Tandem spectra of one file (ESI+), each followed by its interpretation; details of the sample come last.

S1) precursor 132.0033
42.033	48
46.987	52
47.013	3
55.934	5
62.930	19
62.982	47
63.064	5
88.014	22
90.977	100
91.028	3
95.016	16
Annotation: Reads as inorganic or metal-containing ion. RT = 592 s

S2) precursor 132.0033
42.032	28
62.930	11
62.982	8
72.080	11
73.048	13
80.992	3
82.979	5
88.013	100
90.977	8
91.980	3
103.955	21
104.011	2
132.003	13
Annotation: Reads as inorganic or metal-containing ion. A better scan would help confirm this. RT = 591 s

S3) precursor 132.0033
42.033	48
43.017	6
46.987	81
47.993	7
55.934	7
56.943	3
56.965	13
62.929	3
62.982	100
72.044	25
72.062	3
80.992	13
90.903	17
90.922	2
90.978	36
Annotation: Reads as inorganic or metal-containing ion. RT = 588 s

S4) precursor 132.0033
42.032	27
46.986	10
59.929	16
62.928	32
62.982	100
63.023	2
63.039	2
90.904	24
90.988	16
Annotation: Reads as inorganic or metal-containing ion. RT = 587 s

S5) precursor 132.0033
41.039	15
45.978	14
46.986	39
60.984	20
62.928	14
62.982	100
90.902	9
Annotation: Reads as inorganic or metal-containing ion. RT = 588 s

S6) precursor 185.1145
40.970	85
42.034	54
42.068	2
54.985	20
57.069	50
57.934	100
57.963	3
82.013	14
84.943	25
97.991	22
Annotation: Reads as inorganic or metal-containing ion. A better scan would help confirm this. RT = 589 s

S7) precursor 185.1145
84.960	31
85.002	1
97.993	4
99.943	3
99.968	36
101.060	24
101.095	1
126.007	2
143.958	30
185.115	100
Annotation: Reads as inorganic or metal-containing ion. A better scan would help confirm this. RT = 589 s

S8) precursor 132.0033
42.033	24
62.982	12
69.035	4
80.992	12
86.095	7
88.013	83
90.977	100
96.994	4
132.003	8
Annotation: Likely salt cluster ion: C3H4NO2Na2+. A better scan would help confirm this. RT = 587 s

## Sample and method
Sample origin: Aspergillus section Flavi
Acquired on: Agilent Quadrupole Time-of-Flight LC/MS
Time: 7 days
Material: agar culture plugs
Medium: Czapek yeast agar (CYA)
Extract: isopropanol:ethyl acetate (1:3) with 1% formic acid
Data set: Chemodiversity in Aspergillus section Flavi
